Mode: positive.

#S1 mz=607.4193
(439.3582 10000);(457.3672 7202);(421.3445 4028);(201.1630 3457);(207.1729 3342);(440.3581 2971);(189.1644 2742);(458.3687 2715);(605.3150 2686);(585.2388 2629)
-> No confident formula. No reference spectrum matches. Observed at 312 s.

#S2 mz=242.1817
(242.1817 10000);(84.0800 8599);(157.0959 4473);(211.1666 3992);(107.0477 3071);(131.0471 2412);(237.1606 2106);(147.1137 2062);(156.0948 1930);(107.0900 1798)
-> No confident formula. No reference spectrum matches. Observed at 248 s.

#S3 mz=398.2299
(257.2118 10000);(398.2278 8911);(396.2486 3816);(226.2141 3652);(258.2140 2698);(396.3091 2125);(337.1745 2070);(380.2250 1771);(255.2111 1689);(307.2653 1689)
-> Best ion formula, uncertain: C17H37NO7P+. Observed at 326 s.

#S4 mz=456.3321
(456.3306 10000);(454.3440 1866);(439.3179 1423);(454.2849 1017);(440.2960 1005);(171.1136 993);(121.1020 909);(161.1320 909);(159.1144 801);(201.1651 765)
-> Low-mass fragments fit 161.1320 C12H17+. No confident formula. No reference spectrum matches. Observed at 274 s.

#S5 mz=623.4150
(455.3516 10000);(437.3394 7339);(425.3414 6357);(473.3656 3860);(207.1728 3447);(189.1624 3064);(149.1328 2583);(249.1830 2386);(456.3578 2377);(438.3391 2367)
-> Composition C35H59O9+; not identified further. Observed at 276 s.

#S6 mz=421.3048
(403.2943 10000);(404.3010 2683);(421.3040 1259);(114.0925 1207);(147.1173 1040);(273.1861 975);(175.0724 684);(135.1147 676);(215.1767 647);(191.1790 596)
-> C24H41N2O4+; most likely C24H40N2O4 as [M+H]+. No structure assigned. (p = 0.82). Observed at 352 s.
Peak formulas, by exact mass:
  191.1790 C14H23+
  403.2943 C24H39N2O3+ (loss of H2O)
  404.3010 C24H40N2O3+•
  421.3040 C24H41N2O4+ (precursor)

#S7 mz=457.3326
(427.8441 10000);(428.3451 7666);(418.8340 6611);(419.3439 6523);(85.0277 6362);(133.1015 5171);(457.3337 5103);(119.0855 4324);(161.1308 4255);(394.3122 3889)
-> Low-mass fragments fit 119.0855 C9H11+, 85.0277 C4H5O2+. No confident formula. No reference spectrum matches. Observed at 358 s.

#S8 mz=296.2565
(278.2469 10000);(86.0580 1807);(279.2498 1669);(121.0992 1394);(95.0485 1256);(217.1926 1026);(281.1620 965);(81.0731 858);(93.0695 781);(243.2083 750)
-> Best ion formula, uncertain: C18H34NO2+. (p = 0.69). Observed at 358 s.
Peak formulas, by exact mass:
  93.0695 C7H9+
  95.0485 C6H7O+
  278.2469 C18H32NO+ (loss of H2O)

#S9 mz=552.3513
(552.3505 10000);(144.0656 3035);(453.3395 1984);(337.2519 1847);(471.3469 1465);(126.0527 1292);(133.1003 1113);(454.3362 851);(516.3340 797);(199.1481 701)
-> Best ion formula, uncertain: C30H50NO8+. Observed at 256 s.

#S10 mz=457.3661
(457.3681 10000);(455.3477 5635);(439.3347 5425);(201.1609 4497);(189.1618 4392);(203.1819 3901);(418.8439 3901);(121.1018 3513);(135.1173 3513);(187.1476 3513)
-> Composition C30H49O3+; not identified further. Observed at 310 s.

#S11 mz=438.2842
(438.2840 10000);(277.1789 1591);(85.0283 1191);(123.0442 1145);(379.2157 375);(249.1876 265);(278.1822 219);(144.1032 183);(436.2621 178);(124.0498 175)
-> Best ion formula, uncertain: C24H40NO6+. (p = 0.84). Observed at 262 s.
Peak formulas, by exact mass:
  85.0283 C4H5O2+
  123.0442 C7H7O2+
  277.1789 C17H25O3+
  438.2840 C24H40NO6+ (precursor)

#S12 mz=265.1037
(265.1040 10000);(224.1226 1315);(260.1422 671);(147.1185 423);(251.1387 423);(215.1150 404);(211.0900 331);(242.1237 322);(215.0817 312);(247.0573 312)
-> No confident formula. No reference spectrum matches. Observed at 295 s.

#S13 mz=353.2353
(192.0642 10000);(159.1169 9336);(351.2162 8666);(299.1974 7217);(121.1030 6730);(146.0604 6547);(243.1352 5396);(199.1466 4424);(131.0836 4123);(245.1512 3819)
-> Low-mass fragments fit 159.1169 C12H15+. No confident formula. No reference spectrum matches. Observed at 271 s.

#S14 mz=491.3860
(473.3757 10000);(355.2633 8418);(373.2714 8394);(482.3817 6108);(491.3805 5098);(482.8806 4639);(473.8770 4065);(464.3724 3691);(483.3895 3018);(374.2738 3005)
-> Precursor loses H2O to 473.3757. No confident formula. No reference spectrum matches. Observed at 265 s.

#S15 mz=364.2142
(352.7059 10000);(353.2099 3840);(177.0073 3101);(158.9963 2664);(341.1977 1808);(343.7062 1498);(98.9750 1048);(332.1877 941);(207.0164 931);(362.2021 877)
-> No confident formula. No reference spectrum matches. Observed at 340 s.

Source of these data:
Sample origin: Mus musculus
Mass spectrometer: maXis
Run details: treatment: saline, Streptococcus; material: feces
Title: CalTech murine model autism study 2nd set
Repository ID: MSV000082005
